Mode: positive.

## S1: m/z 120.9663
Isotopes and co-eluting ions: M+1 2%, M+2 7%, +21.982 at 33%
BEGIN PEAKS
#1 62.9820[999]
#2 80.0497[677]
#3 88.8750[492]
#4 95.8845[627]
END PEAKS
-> Reads as inorganic or metal-containing ion. Estimated probability 0.65. Retention time: 453 s. Collision energy 35.

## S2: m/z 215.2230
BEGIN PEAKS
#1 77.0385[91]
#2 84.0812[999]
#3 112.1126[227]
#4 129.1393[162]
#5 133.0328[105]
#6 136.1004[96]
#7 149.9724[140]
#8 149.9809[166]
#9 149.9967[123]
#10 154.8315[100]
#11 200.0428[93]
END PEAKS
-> Likely formula C11H26N4 ([M+H]+, ion C11H27N4+). Likely class: Organonitrogen compounds. This scan alone may not settle the call. Estimated probability 0.92. The spectrum may be mixed. Retention time: 465 s. Collision energy 35.
Peaks:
- m/z 77.0385 C6H5+
- m/z 84.0812 C5H10N+
- m/z 112.1126 C7H14N+
- m/z 129.1393 C7H17N2+ loss of C4H10N2
Structure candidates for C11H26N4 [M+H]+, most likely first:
- C=NCCCNCCCCNCCCN: 0.20
- 1,4,8,12-tetrazacyclopentadecane, C1CNCCCNCCNCCCNC1: 0.06
- 1,4,7,11-tetrazacyclopentadecane, C1CCNCCNCCNCCCNC1: 0.03
- something else: 0.71

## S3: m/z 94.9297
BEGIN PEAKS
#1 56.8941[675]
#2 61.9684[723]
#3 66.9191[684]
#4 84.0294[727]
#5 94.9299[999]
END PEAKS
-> Reads as inorganic or metal-containing ion. Estimated probability 0.65. Retention time: 477 s. Collision energy 35.

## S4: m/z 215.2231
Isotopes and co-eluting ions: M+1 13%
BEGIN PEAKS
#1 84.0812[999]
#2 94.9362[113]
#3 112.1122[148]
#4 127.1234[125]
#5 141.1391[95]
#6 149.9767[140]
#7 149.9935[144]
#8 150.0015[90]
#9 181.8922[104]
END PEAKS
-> Likely formula C11H26N4 ([M+H]+, ion C11H27N4+). Likely class: Organonitrogen compounds. Estimated probability 0.87. Retention time: 501 s. Collision energy 35.
Peaks:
- m/z 84.0812 C5H10N+
- m/z 112.1122 C7H14N+
- m/z 127.1234 C7H15N2+ loss of C4H12N2
- m/z 141.1391 C8H17N2+ loss of C3H10N2
Structure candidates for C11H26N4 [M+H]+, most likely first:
- C=NCCCNCCCCNCCCN: 0.30
- 1,4,8,12-tetrazacyclopentadecane, C1CNCCCNCCNCCCNC1: 0.07
- 1,4,7,11-tetrazacyclopentadecane, C1CCNCCNCCNCCCNC1: 0.05
- something else: 0.58

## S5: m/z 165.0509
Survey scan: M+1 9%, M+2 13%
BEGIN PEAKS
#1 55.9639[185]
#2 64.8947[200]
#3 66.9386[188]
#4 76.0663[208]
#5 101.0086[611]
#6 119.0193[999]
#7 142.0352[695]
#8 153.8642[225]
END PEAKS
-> Probably not a sample metabolite as such: magnesium adduct ion, MgC6H9N2O2+. Estimated probability 0.65. Retention time: 552 s. Collision energy 35.

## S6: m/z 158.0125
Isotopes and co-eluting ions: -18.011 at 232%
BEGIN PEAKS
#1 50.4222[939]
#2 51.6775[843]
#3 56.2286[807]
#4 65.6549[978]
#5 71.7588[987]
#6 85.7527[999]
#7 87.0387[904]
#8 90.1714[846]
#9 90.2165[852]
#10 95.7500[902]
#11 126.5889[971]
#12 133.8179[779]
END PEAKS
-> Reads as inorganic or metal-containing ion. This scan alone may not settle the call. Estimated probability 0.78. Retention time: 581 s. Collision energy 35.

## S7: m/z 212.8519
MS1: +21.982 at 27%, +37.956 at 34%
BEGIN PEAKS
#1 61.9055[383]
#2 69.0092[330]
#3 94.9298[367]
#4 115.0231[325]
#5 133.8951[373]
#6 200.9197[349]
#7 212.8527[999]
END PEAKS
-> Reads as inorganic or metal-containing ion. Estimated probability 0.65. Retention time: 607 s. Collision energy 35.

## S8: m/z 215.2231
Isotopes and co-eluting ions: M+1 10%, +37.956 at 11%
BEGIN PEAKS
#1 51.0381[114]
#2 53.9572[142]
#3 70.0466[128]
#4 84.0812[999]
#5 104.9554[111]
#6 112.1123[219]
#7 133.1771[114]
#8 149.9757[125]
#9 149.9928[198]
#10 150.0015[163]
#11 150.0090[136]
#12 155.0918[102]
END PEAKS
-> The ion is C11H27N4+. This scan alone may not settle the call. Some main peaks are unassigned, so the spectrum may be mixed. Retention time: 611 s. Collision energy 35.

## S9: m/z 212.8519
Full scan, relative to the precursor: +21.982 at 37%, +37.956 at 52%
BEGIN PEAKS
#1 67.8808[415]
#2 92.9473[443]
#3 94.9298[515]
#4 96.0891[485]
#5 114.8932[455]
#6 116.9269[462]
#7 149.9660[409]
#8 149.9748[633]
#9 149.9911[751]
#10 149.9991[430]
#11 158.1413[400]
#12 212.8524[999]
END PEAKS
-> Reads as inorganic or metal-containing ion. Estimated probability 0.65. Retention time: 632 s. Collision energy 35.

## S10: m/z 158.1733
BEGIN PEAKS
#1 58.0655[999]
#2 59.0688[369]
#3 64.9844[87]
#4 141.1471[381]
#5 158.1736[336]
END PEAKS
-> [M+H]+ of C9H20N2; best candidate, uncertain: 4-Amino-2,2,6,6-tetramethylpyridine, CC1(C)CC(N)CC(C)(C)N1. Likely class: Piperidines. What was isolated is the M+1 isotope of that ion. Estimated probability 0.61. The spectrum may be mixed. Retention time: 642 s. Collision energy 35.

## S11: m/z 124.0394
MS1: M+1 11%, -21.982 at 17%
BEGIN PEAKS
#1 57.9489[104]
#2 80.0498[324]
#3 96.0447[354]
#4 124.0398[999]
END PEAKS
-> Likely formula C6H5NO2 ([M+H]+, ion C6H6NO2+). Estimated probability 0.83. Retention time: 653 s. Collision energy 35.
Peaks:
- m/z 80.0498 C5H6N+ loss of CO2
- m/z 96.0447 C5H6NO+ loss of CO
- m/z 124.0398 C6H6NO2+ precursor
Structure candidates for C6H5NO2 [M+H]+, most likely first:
- nicotinic acid, O=C(O)c1cccnc1: 0.48
- Isonicotinic acid, O=C(O)c1ccncc1: 0.22
- Picolinic acid, O=C(O)c1ccccn1: 0.05
- something else: 0.25

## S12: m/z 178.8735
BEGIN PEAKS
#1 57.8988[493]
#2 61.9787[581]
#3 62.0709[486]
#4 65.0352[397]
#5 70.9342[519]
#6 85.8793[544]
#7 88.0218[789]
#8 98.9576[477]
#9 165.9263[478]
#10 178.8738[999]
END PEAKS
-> Reads as inorganic or metal-containing ion. Estimated probability 0.65. Retention time: 687 s. Collision energy 35.

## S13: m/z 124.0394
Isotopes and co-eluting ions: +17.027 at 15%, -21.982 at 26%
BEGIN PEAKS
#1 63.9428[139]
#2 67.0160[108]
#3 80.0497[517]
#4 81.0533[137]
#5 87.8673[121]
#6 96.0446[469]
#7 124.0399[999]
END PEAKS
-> [M+H]+ of C6H5NO2, probably nicotinic acid, O=C(O)c1cccnc1. Likely class: Pyridines and derivatives. Estimated probability 0.83. Retention time: 696 s. Collision energy 35.
Peaks:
- m/z 80.0497 C5H6N+ loss of CO2
- m/z 96.0446 C5H6NO+ loss of CO
- m/z 124.0399 C6H6NO2+ precursor
Structure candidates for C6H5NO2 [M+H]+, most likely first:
- nicotinic acid, O=C(O)c1cccnc1: 0.83
- something else: 0.17

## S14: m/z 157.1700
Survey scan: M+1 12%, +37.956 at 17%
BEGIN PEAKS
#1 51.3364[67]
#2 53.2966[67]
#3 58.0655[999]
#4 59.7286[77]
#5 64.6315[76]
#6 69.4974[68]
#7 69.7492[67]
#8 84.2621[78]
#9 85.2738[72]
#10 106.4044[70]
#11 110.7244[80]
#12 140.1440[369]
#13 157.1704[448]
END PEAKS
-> [M+H]+ of C9H20N2; best candidate, uncertain: 4-Amino-2,2,6,6-tetramethylpyridine, CC1(C)CC(N)CC(C)(C)N1. Likely class: Piperidines. Estimated probability 0.66. Retention time: 697 s. Collision energy 35.
Peaks:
- m/z 58.0655 C3H8N+ loss of C6H13N
- m/z 140.1440 C9H18N+ loss of NH3
- m/z 157.1704 C9H21N2+ precursor
Structure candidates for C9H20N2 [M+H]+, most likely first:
- 4-Amino-2,2,6,6-tetramethylpyridine, CC1(C)CC(N)CC(C)(C)N1: 0.66
- something else: 0.34

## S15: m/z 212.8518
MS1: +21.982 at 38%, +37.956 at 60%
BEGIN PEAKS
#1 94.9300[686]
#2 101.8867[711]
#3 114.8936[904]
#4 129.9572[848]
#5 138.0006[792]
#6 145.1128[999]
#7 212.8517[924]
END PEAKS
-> Reads as inorganic or metal-containing ion. Estimated probability 0.65. Retention time: 714 s. Collision energy 35.

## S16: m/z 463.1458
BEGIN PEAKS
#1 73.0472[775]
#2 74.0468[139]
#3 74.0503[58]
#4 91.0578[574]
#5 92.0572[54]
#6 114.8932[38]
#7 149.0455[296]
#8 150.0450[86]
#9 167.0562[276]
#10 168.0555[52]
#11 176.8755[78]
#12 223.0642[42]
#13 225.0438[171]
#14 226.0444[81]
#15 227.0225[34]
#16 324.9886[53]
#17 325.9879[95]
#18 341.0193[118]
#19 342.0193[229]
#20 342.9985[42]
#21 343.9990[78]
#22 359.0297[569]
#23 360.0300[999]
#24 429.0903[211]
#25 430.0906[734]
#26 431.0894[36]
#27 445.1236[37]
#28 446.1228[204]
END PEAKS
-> Reads as siloxane background ion. Estimated probability 0.95. Retention time: 873 s. Collision energy 35.

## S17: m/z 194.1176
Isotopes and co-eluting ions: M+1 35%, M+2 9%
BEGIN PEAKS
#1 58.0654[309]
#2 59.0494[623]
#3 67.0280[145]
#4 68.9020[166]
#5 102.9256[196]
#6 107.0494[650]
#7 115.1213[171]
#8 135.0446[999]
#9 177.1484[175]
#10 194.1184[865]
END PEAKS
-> Neutral losses: C3H9N to 135.0446. No confident formula. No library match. Retention time: 905 s. Collision energy 35.

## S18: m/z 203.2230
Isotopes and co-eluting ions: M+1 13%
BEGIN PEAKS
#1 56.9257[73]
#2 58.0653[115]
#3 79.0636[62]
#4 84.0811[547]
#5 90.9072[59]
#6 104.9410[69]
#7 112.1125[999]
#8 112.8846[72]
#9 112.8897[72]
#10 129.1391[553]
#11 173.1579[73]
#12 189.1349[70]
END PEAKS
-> Likely formula C10H26N4 ([M+H]+, ion C10H27N4+). Likely class: Organonitrogen compounds. This scan alone may not settle the call. Estimated probability 0.73. Retention time: 999 s. Collision energy 35.
Peaks:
- m/z 58.0653 C3H8N+
- m/z 84.0811 C5H10N+
- m/z 129.1391 C7H17N2+ loss of C3H10N2
Structure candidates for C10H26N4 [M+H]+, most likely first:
- Spermine, NCCCNCCCCNCCCN: 0.30
- Thermospermine, NCCCCNCCCNCCCN: 0.18
- something else: 0.52

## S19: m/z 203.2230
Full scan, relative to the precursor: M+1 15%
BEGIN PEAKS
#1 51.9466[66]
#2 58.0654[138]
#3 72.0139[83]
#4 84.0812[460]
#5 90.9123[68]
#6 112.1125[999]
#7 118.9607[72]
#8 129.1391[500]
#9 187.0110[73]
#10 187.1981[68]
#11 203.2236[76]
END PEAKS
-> The ion is C10H27N4+. Likely class: Organonitrogen compounds. This scan alone may not settle the call. Estimated probability 0.98. Retention time: 1085 s. Collision energy 35.
Peaks:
- m/z 58.0654 C3H8N+
- m/z 84.0812 C5H10N+
- m/z 129.1391 C7H17N2+ loss of C3H10N2
- m/z 203.2236 C10H27N4+ precursor

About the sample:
Species: Vibrio cholerae
MS platform: Thermo Fusion Orbitrap
Sample metadata: material: bacterial cells; method: hilic pos; strain: N16961 background
Title: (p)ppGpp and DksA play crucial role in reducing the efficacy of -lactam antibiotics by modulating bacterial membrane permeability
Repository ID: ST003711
